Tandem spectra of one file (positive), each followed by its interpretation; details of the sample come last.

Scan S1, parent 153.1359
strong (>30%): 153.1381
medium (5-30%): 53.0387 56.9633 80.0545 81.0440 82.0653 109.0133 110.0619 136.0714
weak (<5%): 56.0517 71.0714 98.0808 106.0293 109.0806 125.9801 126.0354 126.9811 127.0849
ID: Unknown. Observed at 0.7 min.

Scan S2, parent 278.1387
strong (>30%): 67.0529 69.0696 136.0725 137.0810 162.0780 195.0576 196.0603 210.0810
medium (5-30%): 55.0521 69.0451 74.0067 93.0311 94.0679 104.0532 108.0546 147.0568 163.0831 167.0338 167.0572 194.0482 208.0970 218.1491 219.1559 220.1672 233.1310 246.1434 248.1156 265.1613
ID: Low-mass fragments fit 69.0696 C5H9+, 69.0451 C3H5N2+. Observed at 1.5 min.

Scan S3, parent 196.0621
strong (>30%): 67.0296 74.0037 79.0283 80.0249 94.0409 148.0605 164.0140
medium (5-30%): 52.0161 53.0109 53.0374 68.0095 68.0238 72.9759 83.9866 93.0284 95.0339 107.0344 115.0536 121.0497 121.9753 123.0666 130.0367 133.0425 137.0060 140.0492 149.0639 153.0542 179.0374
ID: Tentative formulas, best first: C9H11ClN3+, score 0.61. Top candidate: [M+H]+ of C9H10ClN3. If C9H11ClN3+: peaks explained: 179.0374 C9H8ClN2+, 79.0283 C4H3N2+, 67.0296 C3H3N2+, 53.0374 C4H5+. Observed at 1.7 min.

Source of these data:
Organism or sample type: Antarctic bacteria
MS platform: Agilent QTOF
Run details: medium: M1; treatment: sodium nitroprusside (SNP)
Title: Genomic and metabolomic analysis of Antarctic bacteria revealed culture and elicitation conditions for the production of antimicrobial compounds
